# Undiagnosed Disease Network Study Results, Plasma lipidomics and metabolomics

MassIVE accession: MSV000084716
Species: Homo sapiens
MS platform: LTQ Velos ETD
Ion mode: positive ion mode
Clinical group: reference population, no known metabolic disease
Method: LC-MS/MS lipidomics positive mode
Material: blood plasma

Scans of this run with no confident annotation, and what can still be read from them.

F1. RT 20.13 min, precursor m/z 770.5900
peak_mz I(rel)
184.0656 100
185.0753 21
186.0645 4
Tentative composition C47H80NO7+. This scan alone may not settle the call. Much of the strong signal is not assigned to this ion.

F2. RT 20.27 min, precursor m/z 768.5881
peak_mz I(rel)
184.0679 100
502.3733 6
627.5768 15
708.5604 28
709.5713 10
Tentative composition C44H83NO7P+. Much of the strong signal is not assigned to this ion.

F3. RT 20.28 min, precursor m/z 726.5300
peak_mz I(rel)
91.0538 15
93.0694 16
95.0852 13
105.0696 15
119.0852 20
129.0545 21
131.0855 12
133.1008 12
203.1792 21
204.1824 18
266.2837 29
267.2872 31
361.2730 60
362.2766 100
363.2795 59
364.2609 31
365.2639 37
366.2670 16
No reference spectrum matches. No confident formula. Low-mass fragments fit 133.1008 C10H13+, 131.0855 C10H11+, 129.0545 C6H9O3+, 119.0852 C9H11+, 105.0696 C8H9+, 95.0852 C7H11+, 93.0694 C7H9+, 91.0538 C7H7+.

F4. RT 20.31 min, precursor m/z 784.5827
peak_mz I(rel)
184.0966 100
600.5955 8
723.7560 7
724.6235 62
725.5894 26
Ion C44H83NO8P+, likely [M+H]+ of C44H82NO8P; structure open. Class: Glycerophospholipids. This scan alone may not settle the call. Confidence 0.88.
Annotated peaks: m/z 184.0966 C9H14NO3+

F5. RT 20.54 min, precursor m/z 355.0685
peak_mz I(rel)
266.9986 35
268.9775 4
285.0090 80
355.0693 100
Likely siloxane background ion. Confidence 0.95.

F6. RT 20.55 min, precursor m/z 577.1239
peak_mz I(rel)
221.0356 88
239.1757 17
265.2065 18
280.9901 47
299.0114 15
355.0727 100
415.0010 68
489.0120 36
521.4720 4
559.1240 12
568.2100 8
Likely siloxane background ion. This scan alone may not settle the call. Confidence 0.93.

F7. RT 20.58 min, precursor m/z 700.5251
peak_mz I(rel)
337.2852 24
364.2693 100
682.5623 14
Tentative composition C39H75NO7P+.

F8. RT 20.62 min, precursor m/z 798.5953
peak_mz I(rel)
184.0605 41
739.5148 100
Tentative composition C45H85NO8P+. This scan alone may not settle the call.
